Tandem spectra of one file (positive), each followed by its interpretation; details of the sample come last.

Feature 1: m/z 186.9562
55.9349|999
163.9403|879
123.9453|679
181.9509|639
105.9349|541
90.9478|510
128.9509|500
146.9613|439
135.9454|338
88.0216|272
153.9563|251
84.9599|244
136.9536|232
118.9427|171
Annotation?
Reads as inorganic or metal-containing ion. Estimated probability 0.80. Observed at 72 s.

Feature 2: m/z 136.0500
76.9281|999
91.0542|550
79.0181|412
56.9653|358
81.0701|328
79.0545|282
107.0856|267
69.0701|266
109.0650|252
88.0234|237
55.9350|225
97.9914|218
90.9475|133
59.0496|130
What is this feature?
Fragments with one fitting formula: 91.0542 C7H7+, 81.0701 C6H9+, 79.0181 C5H3O+, 69.0701 C5H9+, 59.0496 C3H7O+. Commonly read as 91.0542 (benzyl or tropylium), though other structures fit. Observed at 72 s.

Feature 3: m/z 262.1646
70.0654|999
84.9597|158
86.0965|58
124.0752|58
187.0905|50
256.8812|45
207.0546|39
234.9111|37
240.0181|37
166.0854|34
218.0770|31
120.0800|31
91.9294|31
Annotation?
Tentative composition C12H24NO5+. Estimated probability 0.68. Observed at 74 s.
Fragment ions: 70.0654 C4H8N+ | 86.0965 C5H12N+ | 124.0752 C7H10NO+

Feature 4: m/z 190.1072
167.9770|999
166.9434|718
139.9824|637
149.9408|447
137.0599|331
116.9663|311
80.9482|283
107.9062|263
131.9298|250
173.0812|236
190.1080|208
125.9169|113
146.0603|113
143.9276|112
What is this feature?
Tentative composition C8H16NO4+. Much of the strong signal is not assigned to this ion. Observed at 75 s.

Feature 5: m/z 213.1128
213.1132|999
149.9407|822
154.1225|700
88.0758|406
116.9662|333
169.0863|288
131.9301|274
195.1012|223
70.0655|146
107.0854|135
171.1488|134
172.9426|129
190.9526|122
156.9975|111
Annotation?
Fragments with one fitting formula: 107.0854 C8H11+, 88.0758 C4H10NO+, 70.0655 C4H8N+. Commonly read as 70.0655 (proline immonium), though other structures fit. Observed at 76 s.

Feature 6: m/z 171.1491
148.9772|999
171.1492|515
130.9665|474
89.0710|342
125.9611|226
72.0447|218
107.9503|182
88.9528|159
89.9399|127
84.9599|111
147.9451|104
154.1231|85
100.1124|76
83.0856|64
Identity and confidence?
Tentative composition C9H19N2O+. Much of the strong signal is not assigned to this ion. Observed at 77 s.

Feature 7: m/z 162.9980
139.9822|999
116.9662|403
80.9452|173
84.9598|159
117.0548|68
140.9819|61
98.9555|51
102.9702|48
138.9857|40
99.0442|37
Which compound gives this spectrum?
Reads as inorganic or metal-containing ion. This scan alone may not settle the call. Estimated probability 0.78. Observed at 77 s.

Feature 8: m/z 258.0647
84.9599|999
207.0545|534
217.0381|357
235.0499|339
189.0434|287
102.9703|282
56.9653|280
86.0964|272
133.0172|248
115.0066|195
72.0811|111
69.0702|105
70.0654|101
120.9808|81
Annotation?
Likely calcium adduct ion: CaC9H16NO5+. Estimated probability 0.69. Observed at 78 s.

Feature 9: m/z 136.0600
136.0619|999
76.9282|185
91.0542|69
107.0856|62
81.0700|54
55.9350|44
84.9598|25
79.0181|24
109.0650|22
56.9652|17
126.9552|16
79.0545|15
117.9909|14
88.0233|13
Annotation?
Ion formula C4H10NO4+; adduct and structure open. Possibly formed in the source. Observed at 80 s.

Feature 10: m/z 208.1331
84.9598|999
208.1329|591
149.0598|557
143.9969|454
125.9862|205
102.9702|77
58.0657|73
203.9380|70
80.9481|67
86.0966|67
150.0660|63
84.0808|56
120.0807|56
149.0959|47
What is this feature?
Tentative composition C12H18NO2+. Much of the strong signal is not assigned to this ion. Observed at 83 s.

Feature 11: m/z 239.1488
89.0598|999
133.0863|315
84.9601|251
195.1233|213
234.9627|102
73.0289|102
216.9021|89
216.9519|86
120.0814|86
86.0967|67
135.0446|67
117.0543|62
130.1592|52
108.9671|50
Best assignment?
[M+H]+ of C10H22O6; probably pentaethylene glycol, OCCOCCOCCOCCOCCO or a near isomer. Likely class: Organooxygen compounds. Estimated probability 0.88. Observed at 83 s.
Chance of each structure for C10H22O6 [M+H]+: 44% pentaethylene glycol, OCCOCCOCCOCCOCCO | 56% none of these
Fragment ions: 73.0289 C3H5O2+ | 89.0598 C4H9O2+ | 117.0543 C5H9O3+ | 133.0863 C6H13O3+ | 195.1233 C8H19O5+

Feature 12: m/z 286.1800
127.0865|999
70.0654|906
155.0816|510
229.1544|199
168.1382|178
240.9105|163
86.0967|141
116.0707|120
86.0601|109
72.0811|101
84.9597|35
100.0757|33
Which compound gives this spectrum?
Fragments with one fitting formula: 116.0707 C5H10NO2+, 86.0967 C5H12N+, 86.0601 C4H8NO+, 72.0811 C4H10N+, 70.0654 C4H8N+. Commonly read as 70.0654 (proline immonium), though other structures fit. Observed at 84 s.

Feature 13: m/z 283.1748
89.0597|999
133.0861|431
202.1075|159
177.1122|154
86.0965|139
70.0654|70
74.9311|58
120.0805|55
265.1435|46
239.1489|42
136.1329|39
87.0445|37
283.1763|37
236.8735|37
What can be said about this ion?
Fragments with one fitting formula: 133.0861 C6H13O3+, 120.0805 C8H10N+, 89.0597 C4H9O2+, 86.0965 C5H12N+, 70.0654 C4H8N+. Commonly read as 133.0861 (polyethylene glycol unit), 89.0597 (polyethylene glycol unit), though other structures fit. Observed at 84 s.

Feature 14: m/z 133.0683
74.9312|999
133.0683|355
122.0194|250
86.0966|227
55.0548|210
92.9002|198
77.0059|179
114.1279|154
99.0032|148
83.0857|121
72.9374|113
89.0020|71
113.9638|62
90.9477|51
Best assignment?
Neutral losses: C4H8 to 77.0059. Fragments with one fitting formula: 83.0857 C6H11+, 55.0548 C4H7+. Observed at 85 s.

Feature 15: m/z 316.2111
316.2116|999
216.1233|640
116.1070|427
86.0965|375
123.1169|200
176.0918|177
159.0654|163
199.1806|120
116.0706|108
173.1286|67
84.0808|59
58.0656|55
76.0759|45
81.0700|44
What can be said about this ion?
Tentatively COC(=O)CCC(=O)OCCN1C(C)(C)CC(O)CC1(C)C (C16H29NO5, [M+H]+). Estimated probability 0.65. Observed at 86 s.
Chance of each structure for C16H29NO5 [M+H]+: 65% COC(=O)CCC(=O)OCCN1C(C)(C)CC(O)CC1(C)C | 7% C=C(CC(=O)OC)OOCCN1C(C)(C)CC(O)CC1(C)C | 3% COC(=O)CCC(=O)OCCN1C(C)(C)CCC(O)C1(C)C | 25% none of these
Fragment ions: 58.0656 C3H8N+ | 76.0759 C3H10NO+ | 81.0700 C6H9+ | 84.0808 C5H10N+ | 86.0965 C5H12N+ | 116.0706 C5H10NO2+ | 116.1070 C6H14NO+ | 123.1169 C9H15+ | 159.0654 C7H11O4+ | 176.0918 C7H14NO4+ | 216.1233 C10H18NO4+ | 316.2116 precursor

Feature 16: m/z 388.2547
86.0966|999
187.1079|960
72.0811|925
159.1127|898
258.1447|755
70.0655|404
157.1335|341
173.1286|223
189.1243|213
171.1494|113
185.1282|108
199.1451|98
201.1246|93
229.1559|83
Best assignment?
Tentative composition C17H34N5O5+. Estimated probability 0.76. Observed at 87 s.
Chance of each structure: 8% CC(C)CC(NC(=O)C(C)NC(=O)C(NC(=O)C(N)CO)C(C)C)C(N)=O as [M+H]+ (in silico) | 5% CCC(C)C1NC(=O)C(C)NC(=O)C(C(C)C)NC(=O)C(CO)NC1=O as [M+NH4]+ (in silico) | 87% none of these
Fragment ions: 70.0655 C4H8N+ | 72.0811 C4H10N+ | 86.0966 C5H12N+ | 157.1335 C8H17N2O+ | 159.1127 C7H15N2O2+ | 171.1494 C9H19N2O+ | 173.1286 C8H17N2O2+ | 185.1282 C9H17N2O2+ | 187.1079 C8H15N2O3+ | 189.1243 C8H17N2O3+ | 199.1451 C10H19N2O2+ | 201.1246 C9H17N2O3+ | 229.1559 C11H21N2O3+ | 258.1447 C11H20N3O4+

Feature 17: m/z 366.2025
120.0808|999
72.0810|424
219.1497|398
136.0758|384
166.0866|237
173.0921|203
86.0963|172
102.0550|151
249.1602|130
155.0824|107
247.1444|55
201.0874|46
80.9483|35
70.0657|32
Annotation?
[M+H]+ of C18H27N3O5; a weak lead is Val-Phe-Thr, CC(C)C(N)C(=O)NC(Cc1ccccc1)C(=O)NC(C(=O)O)C(C)O or something close to it. Estimated probability 0.68. Observed at 87 s.
Chance of each structure for C18H27N3O5 [M+H]+: 68% Val-Phe-Thr, CC(C)C(N)C(=O)NC(Cc1ccccc1)C(=O)NC(C(=O)O)C(C)O | 32% none of these
Fragment ions: 72.0810 C4H10N+ | 86.0963 C5H12N+ | 102.0550 C4H8NO2+ | 120.0808 C8H10N+ | 136.0758 C8H10NO+ | 155.0824 C7H11N2O2+ | 166.0866 C9H12NO2+ | 173.0921 C7H13N2O3+ | 201.0874 C8H13N2O4+ | 219.1497 C13H19N2O+ | 247.1444 C14H19N2O2+ | 249.1602 C14H21N2O2+

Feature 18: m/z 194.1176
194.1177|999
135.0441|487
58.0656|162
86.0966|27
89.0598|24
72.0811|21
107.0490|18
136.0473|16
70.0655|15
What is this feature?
Ion C11H16NO2+, likely [M]+ of C11H16NO2; structure open. Estimated probability 0.87. Observed at 88 s.
Chance of each structure for C11H16NO2 [M]+: 57% (4-carboxyphenyl)methyl-trimethylazanium, C[N+](C)(C)Cc1ccc(C(=O)O)cc1 | 6% (3-carboxyphenyl)methyl-trimethylazanium, C[N+](C)(C)Cc1cccc(C(=O)O)c1 | 37% none of these
Fragment ions: 58.0656 C3H8N+ | 72.0811 C4H10N+ | 86.0966 C5H12N+ | 135.0441 C8H7O2+ | 194.1177 precursor

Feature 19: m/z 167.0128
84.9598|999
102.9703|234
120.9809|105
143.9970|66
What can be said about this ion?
Reads as inorganic or metal-containing ion. Estimated probability 0.80. Observed at 88 s.

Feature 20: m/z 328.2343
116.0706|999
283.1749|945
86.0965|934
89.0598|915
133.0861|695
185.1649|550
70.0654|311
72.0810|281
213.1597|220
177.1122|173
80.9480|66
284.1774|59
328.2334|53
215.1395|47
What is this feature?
Tentative composition C14H34NO7+. This scan alone may not settle the call. Estimated probability 0.77. Observed at 88 s.
Fragment ions: 89.0598 C4H9O2+ | 133.0861 C6H13O3+ | 177.1122 C8H17O4+ | 283.1749 C12H27O7+ | 328.2334 precursor

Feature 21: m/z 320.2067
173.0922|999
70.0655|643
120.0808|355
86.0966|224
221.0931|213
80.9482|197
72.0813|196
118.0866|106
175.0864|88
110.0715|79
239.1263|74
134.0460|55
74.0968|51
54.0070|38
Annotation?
Fragments with one fitting formula: 120.0808 C8H10N+, 118.0866 C5H12NO2+, 86.0966 C5H12N+, 74.0968 C4H12N+, 72.0813 C4H10N+, 70.0655 C4H8N+. Commonly read as 120.0808 (phenylalanine immonium), 86.0966 (leucine or isoleucine immonium), 70.0655 (proline immonium), though other structures fit. Observed at 89 s.

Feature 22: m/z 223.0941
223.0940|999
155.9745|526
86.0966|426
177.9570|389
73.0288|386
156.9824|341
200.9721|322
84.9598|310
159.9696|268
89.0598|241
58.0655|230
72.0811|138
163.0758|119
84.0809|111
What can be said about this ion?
Fragments with one fitting formula: 89.0598 C4H9O2+, 86.0966 C5H12N+, 84.0809 C5H10N+, 73.0288 C3H5O2+, 72.0811 C4H10N+, 58.0655 C3H8N+. Commonly read as 89.0598 (polyethylene glycol unit), 86.0966 (leucine or isoleucine immonium), 84.0809 (lysine or pipecolate immonium), though other structures fit. Observed at 90 s.

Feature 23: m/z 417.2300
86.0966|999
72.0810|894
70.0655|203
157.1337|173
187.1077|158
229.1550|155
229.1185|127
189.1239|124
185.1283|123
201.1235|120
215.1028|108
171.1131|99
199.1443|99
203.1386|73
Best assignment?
Fragments with one fitting formula: 171.1131 C8H15N2O2+, 86.0966 C5H12N+, 72.0810 C4H10N+, 70.0655 C4H8N+. Commonly read as 86.0966 (leucine or isoleucine immonium), 70.0655 (proline immonium), though other structures fit. Observed at 90 s.

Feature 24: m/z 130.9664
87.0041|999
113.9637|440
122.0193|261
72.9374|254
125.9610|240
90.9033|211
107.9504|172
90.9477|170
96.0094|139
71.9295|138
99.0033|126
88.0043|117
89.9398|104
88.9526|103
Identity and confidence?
Likely iron adduct ion: FeC2H5NO2+. Estimated probability 0.97. Observed at 91 s.

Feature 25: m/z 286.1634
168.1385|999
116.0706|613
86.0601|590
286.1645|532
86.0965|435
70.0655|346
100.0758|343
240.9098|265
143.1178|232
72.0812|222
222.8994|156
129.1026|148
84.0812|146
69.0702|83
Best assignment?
Tentative composition C14H24NO5+. This scan alone may not settle the call. Estimated probability 0.85. Observed at 92 s.
Fragment ions: 69.0702 C5H9+ | 70.0655 C4H8N+ | 72.0812 C4H10N+ | 84.0812 C5H10N+ | 86.0601 C4H8NO+ | 86.0965 C5H12N+ | 100.0758 C5H10NO+ | 116.0706 C5H10NO2+ | 168.1385 C10H18NO+ | 286.1645 precursor

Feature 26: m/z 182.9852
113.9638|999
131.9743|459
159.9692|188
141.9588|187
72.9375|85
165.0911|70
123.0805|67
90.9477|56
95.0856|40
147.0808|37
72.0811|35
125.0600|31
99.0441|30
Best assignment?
Reads as inorganic or metal-containing ion. Estimated probability 0.80. Observed at 92 s.

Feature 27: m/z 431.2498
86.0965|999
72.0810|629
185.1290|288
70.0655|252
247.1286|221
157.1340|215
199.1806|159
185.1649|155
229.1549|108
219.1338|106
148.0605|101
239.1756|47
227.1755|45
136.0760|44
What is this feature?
Ion C19H35N4O7+, likely [M+H]+ of C19H34N4O7; structure open. Estimated probability 0.85. Observed at 93 s.
Fragment ions: 70.0655 C4H8N+ | 72.0810 C4H10N+ | 86.0965 C5H12N+ | 136.0760 C8H10NO+ | 148.0605 C5H10NO4+ | 157.1340 C8H17N2O+ | 185.1290 C9H17N2O2+ | 185.1649 C10H21N2O+ | 199.1806 C11H23N2O+ | 219.1338 C9H19N2O4+ | 227.1755 C12H23N2O2+ | 229.1549 C11H21N2O3+ | 239.1756 C13H23N2O2+ | 247.1286 C10H19N2O5+

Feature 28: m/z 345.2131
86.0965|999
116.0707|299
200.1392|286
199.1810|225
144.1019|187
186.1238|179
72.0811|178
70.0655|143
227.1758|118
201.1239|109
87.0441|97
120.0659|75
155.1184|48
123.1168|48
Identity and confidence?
Ion C15H29N4O5+, likely [M+H]+ of C15H28N4O5; structure open. Estimated probability 0.81. Observed at 93 s.
Fragment ions: 70.0655 C4H8N+ | 72.0811 C4H10N+ | 86.0965 C5H12N+ | 87.0441 C4H7O2+ | 116.0707 C5H10NO2+ | 120.0659 C4H10NO3+ | 123.1168 C9H15+ | 144.1019 C7H14NO2+ | 155.1184 C8H15N2O+ | 186.1238 C8H16N3O2+ | 199.1810 C11H23N2O+ | 200.1392 C9H18N3O2+ | 201.1239 C9H17N2O3+ | 227.1758 C12H23N2O2+

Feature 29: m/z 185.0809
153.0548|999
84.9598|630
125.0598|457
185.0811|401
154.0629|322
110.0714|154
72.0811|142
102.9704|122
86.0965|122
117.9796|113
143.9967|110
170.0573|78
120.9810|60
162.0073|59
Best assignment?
Neutral losses: CH4O to 153.0548, C2H4O2 to 125.0598. Fragments with one fitting formula: 153.0548 C8H9O3+. Observed at 94 s.

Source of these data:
Source given for the study: environmental samples
Instrument: Q Exactive
Preparation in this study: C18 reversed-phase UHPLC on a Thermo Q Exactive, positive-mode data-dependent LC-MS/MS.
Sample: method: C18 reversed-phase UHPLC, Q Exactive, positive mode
Data set: EMP 500 Metabolomics
